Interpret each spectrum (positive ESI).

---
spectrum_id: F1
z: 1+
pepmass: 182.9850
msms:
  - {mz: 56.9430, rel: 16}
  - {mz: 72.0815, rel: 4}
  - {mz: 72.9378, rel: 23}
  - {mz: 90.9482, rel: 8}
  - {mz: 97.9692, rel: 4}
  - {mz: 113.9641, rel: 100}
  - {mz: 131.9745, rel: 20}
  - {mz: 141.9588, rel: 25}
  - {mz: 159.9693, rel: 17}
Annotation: Reads as inorganic or metal-containing ion. RT 6.9 min.

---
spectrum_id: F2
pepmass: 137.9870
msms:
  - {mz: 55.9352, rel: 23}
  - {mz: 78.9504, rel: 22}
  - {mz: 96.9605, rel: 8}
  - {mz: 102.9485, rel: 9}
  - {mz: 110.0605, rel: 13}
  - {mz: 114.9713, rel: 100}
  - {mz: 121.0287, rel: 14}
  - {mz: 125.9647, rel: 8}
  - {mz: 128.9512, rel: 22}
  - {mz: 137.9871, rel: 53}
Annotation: Reads as iron adduct ion (FeC4H6N2+). RT 6.9 min.

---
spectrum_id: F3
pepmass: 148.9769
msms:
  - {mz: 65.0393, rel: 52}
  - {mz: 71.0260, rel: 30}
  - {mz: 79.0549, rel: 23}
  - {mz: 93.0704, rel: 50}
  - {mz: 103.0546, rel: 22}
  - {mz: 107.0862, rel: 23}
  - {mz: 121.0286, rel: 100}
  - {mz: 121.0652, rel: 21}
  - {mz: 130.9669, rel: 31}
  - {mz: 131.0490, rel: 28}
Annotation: Reads as inorganic or metal-containing ion. A better scan would help confirm this. RT 6.9 min.

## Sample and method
Instrument: Q Exactive Plus
Run type: pooled QC
Method: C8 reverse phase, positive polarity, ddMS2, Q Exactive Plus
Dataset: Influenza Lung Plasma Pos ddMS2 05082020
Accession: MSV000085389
